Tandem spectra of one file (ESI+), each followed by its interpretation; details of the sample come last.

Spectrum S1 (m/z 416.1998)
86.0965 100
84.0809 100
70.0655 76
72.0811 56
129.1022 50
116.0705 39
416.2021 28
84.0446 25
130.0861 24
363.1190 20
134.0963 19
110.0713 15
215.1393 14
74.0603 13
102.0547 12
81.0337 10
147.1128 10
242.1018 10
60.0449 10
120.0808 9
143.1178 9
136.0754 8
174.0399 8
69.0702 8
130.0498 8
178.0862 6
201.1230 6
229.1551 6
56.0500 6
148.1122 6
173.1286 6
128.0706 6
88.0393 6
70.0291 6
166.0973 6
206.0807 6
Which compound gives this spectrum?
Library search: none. Ranked ion formulas (unconfirmed): C22H30N3O3S+ 0.27. Low-mass fragments fit 148.1122 C10H14N+, 134.0963 C9H12N+, 130.0498 C5H8NO3+, 120.0808 C8H10N+, 116.0705 C5H10NO2+, 102.0547 C4H8NO2+, 88.0393 C3H6NO2+, 86.0965 C5H12N+, 84.0809 C5H10N+, 84.0446 C4H6NO+, 81.0337 C5H5O+, 74.0603 C3H8NO+, 72.0811 C4H10N+, 70.0655 C4H8N+, 70.0291 C3H4NO+, 69.0702 C5H9+, 60.0449 C2H6NO+, 56.0500 C3H6N+. Eluted at 105 s.

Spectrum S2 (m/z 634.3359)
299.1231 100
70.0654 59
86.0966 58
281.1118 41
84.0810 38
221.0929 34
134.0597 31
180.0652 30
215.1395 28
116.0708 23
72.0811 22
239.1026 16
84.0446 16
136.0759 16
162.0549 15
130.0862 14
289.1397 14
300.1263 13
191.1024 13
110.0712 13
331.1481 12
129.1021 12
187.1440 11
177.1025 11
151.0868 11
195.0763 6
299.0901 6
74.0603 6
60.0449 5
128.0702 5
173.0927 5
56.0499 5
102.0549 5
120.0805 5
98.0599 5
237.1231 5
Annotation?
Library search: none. No confident formula. Low-mass fragments fit 136.0759 C8H10NO+, 116.0708 C5H10NO2+, 102.0549 C4H8NO2+, 86.0966 C5H12N+, 84.0810 C5H10N+, 84.0446 C4H6NO+, 74.0603 C3H8NO+, 72.0811 C4H10N+, 70.0654 C4H8N+, 60.0449 C2H6NO+, 56.0499 C3H6N+. Eluted at 106 s.

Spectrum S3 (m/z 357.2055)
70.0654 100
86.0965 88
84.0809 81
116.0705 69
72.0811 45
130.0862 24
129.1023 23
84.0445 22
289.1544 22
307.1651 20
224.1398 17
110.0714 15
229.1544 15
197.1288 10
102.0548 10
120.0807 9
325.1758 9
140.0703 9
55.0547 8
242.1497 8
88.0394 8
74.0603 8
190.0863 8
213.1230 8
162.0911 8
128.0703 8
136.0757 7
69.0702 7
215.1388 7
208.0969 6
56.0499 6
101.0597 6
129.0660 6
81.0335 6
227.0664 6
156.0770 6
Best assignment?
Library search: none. No confident formula. Low-mass fragments fit 120.0807 C8H10N+, 116.0705 C5H10NO2+, 102.0548 C4H8NO2+, 88.0394 C3H6NO2+, 86.0965 C5H12N+, 84.0809 C5H10N+, 84.0445 C4H6NO+, 74.0603 C3H8NO+, 72.0811 C4H10N+, 70.0654 C4H8N+, 69.0702 C5H9+, 56.0499 C3H6N+, 55.0547 C4H7+. Eluted at 108 s.

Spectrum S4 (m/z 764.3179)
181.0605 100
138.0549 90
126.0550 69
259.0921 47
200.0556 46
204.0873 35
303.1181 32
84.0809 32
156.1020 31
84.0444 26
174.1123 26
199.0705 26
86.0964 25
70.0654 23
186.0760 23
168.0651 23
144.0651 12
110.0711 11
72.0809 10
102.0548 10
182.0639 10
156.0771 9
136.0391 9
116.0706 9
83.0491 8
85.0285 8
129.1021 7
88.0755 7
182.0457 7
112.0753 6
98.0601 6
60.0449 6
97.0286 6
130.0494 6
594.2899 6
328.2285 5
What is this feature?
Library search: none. No confident formula. Low-mass fragments fit 144.0651 C6H10NO3+, 130.0494 C5H8NO3+, 116.0706 C5H10NO2+, 102.0548 C4H8NO2+, 97.0286 C5H5O2+, 88.0755 C4H10NO+, 86.0964 C5H12N+, 85.0285 C4H5O2+, 84.0809 C5H10N+, 84.0444 C4H6NO+, 72.0809 C4H10N+, 70.0654 C4H8N+, 60.0449 C2H6NO+. Eluted at 110 s.

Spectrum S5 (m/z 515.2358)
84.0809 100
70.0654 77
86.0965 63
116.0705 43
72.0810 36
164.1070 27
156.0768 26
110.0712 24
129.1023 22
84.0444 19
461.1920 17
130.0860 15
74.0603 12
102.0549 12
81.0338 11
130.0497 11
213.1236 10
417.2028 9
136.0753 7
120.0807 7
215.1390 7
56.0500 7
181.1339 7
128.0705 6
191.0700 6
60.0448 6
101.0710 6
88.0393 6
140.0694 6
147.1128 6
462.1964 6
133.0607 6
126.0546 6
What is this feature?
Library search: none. No confident formula. Low-mass fragments fit 130.0497 C5H8NO3+, 120.0807 C8H10N+, 116.0705 C5H10NO2+, 102.0549 C4H8NO2+, 101.0710 C4H9N2O+, 88.0393 C3H6NO2+, 86.0965 C5H12N+, 84.0809 C5H10N+, 84.0444 C4H6NO+, 81.0338 C5H5O+, 74.0603 C3H8NO+, 72.0810 C4H10N+, 70.0654 C4H8N+, 60.0448 C2H6NO+, 56.0500 C3H6N+. Eluted at 112 s.

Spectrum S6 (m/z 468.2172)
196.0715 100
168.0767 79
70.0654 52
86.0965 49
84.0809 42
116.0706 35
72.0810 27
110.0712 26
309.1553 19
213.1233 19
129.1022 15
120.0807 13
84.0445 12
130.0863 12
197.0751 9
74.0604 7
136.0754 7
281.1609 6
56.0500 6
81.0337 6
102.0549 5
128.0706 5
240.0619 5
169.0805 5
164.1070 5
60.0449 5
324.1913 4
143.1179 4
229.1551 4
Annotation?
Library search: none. No confident formula. Low-mass fragments fit 120.0807 C8H10N+, 116.0706 C5H10NO2+, 102.0549 C4H8NO2+, 86.0965 C5H12N+, 84.0809 C5H10N+, 84.0445 C4H6NO+, 81.0337 C5H5O+, 74.0604 C3H8NO+, 72.0810 C4H10N+, 70.0654 C4H8N+, 56.0500 C3H6N+. Eluted at 114 s.

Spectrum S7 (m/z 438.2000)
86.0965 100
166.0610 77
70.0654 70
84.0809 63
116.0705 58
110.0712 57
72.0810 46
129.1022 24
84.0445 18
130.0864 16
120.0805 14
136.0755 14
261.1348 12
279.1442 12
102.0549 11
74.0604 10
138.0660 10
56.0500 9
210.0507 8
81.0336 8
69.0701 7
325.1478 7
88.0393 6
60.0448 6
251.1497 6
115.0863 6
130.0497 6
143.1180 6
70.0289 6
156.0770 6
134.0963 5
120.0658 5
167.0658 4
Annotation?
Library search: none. No confident formula. Low-mass fragments fit 134.0963 C9H12N+, 130.0497 C5H8NO3+, 120.0805 C8H10N+, 120.0658 C4H10NO3+, 116.0705 C5H10NO2+, 115.0863 C5H11N2O+, 102.0549 C4H8NO2+, 88.0393 C3H6NO2+, 86.0965 C5H12N+, 84.0809 C5H10N+, 84.0445 C4H6NO+, 74.0604 C3H8NO+, 72.0810 C4H10N+, 70.0654 C4H8N+, 70.0289 C3H4NO+, 69.0701 C5H9+, 60.0448 C2H6NO+, 56.0500 C3H6N+. Eluted at 114 s.

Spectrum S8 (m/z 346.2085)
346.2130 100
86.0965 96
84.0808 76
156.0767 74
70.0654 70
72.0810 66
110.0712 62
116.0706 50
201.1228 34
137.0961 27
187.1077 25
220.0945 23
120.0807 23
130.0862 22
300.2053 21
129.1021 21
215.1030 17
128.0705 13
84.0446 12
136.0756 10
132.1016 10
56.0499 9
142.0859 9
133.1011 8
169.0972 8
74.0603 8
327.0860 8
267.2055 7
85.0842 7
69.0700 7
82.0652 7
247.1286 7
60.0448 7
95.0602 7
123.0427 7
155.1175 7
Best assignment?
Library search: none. Ranked ion formulas (unconfirmed): C14H28N5O5+ 0.17. Low-mass fragments fit 133.1011 C10H13+, 120.0807 C8H10N+, 116.0706 C5H10NO2+, 95.0602 C5H7N2+, 86.0965 C5H12N+, 84.0808 C5H10N+, 84.0446 C4H6NO+, 82.0652 C5H8N+, 74.0603 C3H8NO+, 72.0810 C4H10N+, 70.0654 C4H8N+, 69.0700 C5H9+, 60.0448 C2H6NO+, 56.0499 C3H6N+. Eluted at 116 s.

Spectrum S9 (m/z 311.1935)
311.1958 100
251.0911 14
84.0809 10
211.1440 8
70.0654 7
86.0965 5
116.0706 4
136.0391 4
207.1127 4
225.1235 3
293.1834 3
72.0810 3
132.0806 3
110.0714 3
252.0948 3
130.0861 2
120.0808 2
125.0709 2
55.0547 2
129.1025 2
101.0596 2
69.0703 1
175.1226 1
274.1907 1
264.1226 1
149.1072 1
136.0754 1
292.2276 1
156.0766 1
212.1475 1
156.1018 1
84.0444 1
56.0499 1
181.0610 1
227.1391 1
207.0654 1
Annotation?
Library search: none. No confident formula. Neutral losses: H2O to 293.1834. Low-mass fragments fit 129.1025 C6H13N2O+, 116.0706 C5H10NO2+, 86.0965 C5H12N+, 84.0809 C5H10N+, 84.0444 C4H6NO+, 72.0810 C4H10N+, 70.0654 C4H8N+, 69.0703 C5H9+, 56.0499 C3H6N+, 55.0547 C4H7+. Eluted at 119 s.

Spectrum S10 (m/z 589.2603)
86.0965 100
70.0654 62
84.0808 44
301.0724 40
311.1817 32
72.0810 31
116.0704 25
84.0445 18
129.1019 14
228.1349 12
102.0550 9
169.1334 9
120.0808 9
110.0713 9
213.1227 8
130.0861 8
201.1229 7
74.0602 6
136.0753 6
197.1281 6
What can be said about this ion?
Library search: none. No confident formula. Low-mass fragments fit 120.0808 C8H10N+, 116.0704 C5H10NO2+, 102.0550 C4H8NO2+, 86.0965 C5H12N+, 84.0808 C5H10N+, 84.0445 C4H6NO+, 74.0602 C3H8NO+, 72.0810 C4H10N+, 70.0654 C4H8N+. Eluted at 130 s.

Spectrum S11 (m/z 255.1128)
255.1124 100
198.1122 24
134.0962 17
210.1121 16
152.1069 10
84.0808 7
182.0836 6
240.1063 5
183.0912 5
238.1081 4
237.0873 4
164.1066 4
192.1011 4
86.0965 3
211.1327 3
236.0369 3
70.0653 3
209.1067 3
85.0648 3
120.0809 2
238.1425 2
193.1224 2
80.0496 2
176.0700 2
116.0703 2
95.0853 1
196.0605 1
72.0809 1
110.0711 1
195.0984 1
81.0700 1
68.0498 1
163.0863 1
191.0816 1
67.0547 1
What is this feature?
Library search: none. No confident formula. Neutral losses: CH2O2 to 209.1067. Low-mass fragments fit 134.0962 C9H12N+, 120.0809 C8H10N+, 116.0703 C5H10NO2+, 95.0853 C7H11+, 86.0965 C5H12N+, 84.0808 C5H10N+, 81.0700 C6H9+, 80.0496 C5H6N+, 72.0809 C4H10N+, 70.0653 C4H8N+, 68.0498 C4H6N+. Eluted at 134 s.

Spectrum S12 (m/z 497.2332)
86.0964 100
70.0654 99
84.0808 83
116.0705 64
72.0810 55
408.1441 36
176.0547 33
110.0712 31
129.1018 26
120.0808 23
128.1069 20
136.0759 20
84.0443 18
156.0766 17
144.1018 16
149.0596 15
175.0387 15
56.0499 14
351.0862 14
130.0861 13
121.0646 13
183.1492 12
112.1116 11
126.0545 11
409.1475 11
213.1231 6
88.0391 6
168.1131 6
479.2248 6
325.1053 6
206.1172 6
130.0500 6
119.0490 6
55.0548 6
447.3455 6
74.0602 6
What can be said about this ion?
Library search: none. No confident formula. Low-mass fragments fit 136.0759 C8H10NO+, 130.0500 C5H8NO3+, 120.0808 C8H10N+, 116.0705 C5H10NO2+, 112.1116 C7H14N+, 88.0391 C3H6NO2+, 86.0964 C5H12N+, 84.0808 C5H10N+, 84.0443 C4H6NO+, 74.0602 C3H8NO+, 72.0810 C4H10N+, 70.0654 C4H8N+, 56.0499 C3H6N+, 55.0548 C4H7+. Eluted at 144 s.

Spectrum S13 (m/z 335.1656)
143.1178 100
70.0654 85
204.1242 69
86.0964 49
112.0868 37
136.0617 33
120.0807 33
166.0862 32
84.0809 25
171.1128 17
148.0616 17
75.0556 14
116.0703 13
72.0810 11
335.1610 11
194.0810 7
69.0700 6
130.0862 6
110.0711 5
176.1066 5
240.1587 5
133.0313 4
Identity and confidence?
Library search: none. No confident formula. Low-mass fragments fit 120.0807 C8H10N+, 116.0703 C5H10NO2+, 86.0964 C5H12N+, 84.0809 C5H10N+, 75.0556 C2H7N2O+, 72.0810 C4H10N+, 70.0654 C4H8N+, 69.0700 C5H9+. Eluted at 145 s.

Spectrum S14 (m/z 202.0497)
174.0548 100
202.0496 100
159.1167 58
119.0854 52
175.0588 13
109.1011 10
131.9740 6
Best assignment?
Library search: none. No confident formula. Neutral losses: CO to 174.0548. Eluted at 146 s.

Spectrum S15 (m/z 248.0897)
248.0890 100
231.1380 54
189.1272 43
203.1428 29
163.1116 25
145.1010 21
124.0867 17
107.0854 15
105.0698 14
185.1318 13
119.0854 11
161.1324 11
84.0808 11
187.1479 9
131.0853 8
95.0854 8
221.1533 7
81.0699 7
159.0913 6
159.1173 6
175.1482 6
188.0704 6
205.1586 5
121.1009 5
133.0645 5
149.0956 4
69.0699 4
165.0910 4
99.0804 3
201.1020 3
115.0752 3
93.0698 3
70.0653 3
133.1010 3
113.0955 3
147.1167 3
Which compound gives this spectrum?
Tentative composition C11H15NNaO4+. Another ion of the same compound would help confirm this. Eluted at 147 s.

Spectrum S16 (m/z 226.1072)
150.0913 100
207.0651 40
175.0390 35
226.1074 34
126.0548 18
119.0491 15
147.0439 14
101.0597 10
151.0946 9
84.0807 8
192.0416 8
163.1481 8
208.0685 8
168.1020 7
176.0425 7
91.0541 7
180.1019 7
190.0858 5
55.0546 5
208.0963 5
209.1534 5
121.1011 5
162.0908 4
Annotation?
Likely formula C11H15NO4 ([M+H]+, ion C11H16NO4+). Eluted at 147 s.
Assigned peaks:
- m/z 55.0546 C4H7+ (C7H9NO4 lost)
- m/z 84.0807 C5H10N+ (C6H6O4 lost)
- m/z 91.0541 C7H7+ (C4H9NO4 lost)
- m/z 101.0597 C5H9O2+ (C6H7NO2 lost)
- m/z 119.0491 C8H7O+ (C3H9NO3 lost)
- m/z 121.1011 C9H13+ (C2H3NO4 lost)
- m/z 126.0548 C6H8NO2+ (C5H8O2 lost)
- m/z 147.0439 C9H7O2+ (C2H9NO2 lost)
- m/z 150.0913 C9H12NO+ (C2H4O3 lost)
- m/z 162.0908 C10H12NO+ (CH2O2 + H2O lost)
- m/z 168.1020 C9H14NO2+ (C2H2O2 lost)
- m/z 180.1019 C10H14NO2+ (CH2O2 lost)
- m/z 190.0858 C11H12NO2+ (2 H2O lost)
- m/z 208.0963 C11H14NO3+ (H2O lost)
- m/z 226.1074 precursor

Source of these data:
Sample origin: Mus musculus
Acquired on: Q Exactive
Study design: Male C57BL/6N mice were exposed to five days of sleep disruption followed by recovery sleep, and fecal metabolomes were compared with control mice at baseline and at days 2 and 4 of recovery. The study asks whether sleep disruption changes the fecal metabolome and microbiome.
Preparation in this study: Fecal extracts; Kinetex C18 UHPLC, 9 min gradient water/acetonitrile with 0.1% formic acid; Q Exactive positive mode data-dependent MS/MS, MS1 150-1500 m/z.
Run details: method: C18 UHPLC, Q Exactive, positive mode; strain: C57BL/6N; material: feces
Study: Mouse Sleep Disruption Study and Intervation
